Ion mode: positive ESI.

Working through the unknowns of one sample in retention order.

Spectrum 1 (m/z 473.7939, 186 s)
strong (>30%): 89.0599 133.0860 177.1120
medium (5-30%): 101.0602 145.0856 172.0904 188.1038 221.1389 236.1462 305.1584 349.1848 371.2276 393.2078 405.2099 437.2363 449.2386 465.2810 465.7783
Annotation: Small ions: 145.0856 C7H13O3+, 101.0602 C5H9O2+, 89.0599 C4H9O2+.

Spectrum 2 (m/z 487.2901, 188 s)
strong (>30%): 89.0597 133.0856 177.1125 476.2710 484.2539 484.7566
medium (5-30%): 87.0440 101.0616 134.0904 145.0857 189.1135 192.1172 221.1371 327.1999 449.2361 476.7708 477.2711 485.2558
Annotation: Small ions: 145.0857 C7H13O3+, 89.0597 C4H9O2+, 87.0440 C4H7O2+.

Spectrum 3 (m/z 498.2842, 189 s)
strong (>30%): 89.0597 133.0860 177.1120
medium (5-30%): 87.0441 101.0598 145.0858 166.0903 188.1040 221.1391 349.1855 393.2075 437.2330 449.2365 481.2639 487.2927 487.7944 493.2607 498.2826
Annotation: Tentative composition C29H40NO6+. This scan alone may not settle the call. Confidence 0.81.
Peak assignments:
- m/z 87.0441 C4H7O2+
- m/z 101.0598 C5H9O2+
- m/z 145.0858 C7H13O3+
- m/z 393.2075 C28H27NO+•
- m/z 437.2330 C27H33O5+
- m/z 498.2826 precursor

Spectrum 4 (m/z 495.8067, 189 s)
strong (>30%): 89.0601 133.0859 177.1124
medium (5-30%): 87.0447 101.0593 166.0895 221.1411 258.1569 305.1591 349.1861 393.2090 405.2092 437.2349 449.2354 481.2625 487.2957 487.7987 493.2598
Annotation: Small ions: 89.0601 C4H9O2+.

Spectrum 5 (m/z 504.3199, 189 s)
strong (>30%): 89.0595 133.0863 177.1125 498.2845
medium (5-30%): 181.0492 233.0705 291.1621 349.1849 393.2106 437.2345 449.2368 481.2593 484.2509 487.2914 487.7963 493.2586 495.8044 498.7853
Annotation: Neutral losses: NH3 to 487.2914. Small ions: 89.0595 C4H9O2+.

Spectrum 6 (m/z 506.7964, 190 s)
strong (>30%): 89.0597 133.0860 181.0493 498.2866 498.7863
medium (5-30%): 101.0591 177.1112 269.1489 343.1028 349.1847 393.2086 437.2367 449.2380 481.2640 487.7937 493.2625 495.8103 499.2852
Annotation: Small ions: 89.0597 C4H9O2+.

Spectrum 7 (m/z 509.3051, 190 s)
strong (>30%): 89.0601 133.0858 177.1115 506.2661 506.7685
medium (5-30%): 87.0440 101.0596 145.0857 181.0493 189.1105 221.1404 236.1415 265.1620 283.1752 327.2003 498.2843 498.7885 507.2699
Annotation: Small ions: 145.0857 C7H13O3+, 101.0596 C5H9O2+, 89.0601 C4H9O2+, 87.0440 C4H7O2+.

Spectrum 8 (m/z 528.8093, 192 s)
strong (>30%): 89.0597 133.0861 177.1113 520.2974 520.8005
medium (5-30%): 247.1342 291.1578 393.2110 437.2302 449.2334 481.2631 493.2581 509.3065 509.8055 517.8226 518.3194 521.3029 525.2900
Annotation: Small ions: 89.0597 C4H9O2+.

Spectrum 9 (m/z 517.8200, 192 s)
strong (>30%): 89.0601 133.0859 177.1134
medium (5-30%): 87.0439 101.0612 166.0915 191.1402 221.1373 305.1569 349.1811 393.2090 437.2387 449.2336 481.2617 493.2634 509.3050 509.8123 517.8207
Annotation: Small ions: 89.0601 C4H9O2+, 87.0439 C4H7O2+.

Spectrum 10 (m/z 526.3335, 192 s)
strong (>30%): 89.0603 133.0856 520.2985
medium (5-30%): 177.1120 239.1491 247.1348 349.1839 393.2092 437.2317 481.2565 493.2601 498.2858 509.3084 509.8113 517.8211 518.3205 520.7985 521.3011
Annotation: Not annotated.

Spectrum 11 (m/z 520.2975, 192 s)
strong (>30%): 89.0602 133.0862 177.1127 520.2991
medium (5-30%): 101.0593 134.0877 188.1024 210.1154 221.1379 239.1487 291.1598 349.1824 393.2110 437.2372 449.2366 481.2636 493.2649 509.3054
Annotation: Small ions: 89.0602 C4H9O2+.

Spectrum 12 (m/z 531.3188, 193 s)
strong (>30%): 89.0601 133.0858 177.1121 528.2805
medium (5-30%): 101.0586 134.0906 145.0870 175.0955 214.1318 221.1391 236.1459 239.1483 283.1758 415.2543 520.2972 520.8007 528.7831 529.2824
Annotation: Small ions: 89.0601 C4H9O2+.

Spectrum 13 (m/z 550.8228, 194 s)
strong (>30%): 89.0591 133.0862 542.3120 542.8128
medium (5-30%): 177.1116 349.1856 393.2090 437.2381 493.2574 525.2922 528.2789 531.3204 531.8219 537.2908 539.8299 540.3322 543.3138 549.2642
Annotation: Small ions: 89.0591 C4H9O2+.

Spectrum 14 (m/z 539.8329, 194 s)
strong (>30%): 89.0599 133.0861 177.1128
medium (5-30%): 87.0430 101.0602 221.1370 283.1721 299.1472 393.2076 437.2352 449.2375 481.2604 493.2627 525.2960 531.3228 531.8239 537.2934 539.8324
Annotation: Small ions: 101.0602 C5H9O2+, 89.0599 C4H9O2+.

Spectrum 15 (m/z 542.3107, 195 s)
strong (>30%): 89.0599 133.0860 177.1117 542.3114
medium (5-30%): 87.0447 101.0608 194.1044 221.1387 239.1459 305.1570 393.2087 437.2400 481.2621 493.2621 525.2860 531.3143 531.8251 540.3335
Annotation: Tentative formulas, best first: C31H44NO7+, score 0.55. If C31H44NO7+: fragments: 525.2860 C31H41O7+, 87.0447 C4H7O2+.

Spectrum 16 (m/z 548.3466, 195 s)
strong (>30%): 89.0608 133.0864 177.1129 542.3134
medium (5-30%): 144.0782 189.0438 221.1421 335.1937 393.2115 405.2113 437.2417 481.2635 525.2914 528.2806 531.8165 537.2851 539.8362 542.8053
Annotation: Not annotated.

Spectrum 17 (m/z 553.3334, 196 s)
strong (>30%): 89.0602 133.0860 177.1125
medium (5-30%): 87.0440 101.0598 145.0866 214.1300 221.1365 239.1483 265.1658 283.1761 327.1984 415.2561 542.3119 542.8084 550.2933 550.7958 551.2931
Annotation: Small ions: 101.0598 C5H9O2+, 89.0602 C4H9O2+, 87.0440 C4H7O2+.

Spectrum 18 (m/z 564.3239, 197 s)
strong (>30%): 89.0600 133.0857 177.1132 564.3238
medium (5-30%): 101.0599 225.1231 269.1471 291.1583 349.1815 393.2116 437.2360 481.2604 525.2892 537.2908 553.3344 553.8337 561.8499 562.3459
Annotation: Small ions: 101.0599 C5H9O2+, 89.0600 C4H9O2+.

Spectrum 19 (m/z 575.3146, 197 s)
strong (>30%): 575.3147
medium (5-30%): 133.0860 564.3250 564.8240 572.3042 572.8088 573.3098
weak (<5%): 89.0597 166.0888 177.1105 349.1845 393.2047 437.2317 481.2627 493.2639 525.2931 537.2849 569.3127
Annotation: Small ions: 89.0597 C4H9O2+.

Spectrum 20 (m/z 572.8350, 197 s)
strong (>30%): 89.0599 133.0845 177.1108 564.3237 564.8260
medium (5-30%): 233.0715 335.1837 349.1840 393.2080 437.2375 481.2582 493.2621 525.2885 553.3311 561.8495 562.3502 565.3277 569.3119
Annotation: Small ions: 89.0599 C4H9O2+.

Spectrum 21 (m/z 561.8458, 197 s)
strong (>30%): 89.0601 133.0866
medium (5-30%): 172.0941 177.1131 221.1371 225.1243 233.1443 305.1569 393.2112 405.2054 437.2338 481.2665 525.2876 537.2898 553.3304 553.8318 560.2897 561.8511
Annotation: Small ions: 89.0601 C4H9O2+.

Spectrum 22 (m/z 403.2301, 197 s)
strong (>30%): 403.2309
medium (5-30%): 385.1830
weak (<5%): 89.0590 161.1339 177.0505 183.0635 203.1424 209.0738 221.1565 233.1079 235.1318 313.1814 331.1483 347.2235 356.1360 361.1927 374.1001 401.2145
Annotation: Tentative composition C24H35O3S+. This scan alone may not settle the call.

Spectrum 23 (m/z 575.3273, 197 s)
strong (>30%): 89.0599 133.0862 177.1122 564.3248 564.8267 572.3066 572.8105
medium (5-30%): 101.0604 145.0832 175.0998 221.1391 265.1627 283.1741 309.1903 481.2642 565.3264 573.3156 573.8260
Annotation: Tentative composition C25H51O14+.

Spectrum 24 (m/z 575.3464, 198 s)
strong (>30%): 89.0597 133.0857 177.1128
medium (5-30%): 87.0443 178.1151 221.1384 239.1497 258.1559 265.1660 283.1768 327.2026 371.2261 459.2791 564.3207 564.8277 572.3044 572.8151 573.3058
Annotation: Small ions: 89.0597 C4H9O2+, 87.0443 C4H7O2+.

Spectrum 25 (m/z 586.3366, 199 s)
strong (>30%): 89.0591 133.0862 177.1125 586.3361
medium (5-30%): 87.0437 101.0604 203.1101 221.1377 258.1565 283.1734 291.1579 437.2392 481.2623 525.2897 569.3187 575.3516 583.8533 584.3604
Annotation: Small ions: 89.0591 C4H9O2+, 87.0437 C4H7O2+.
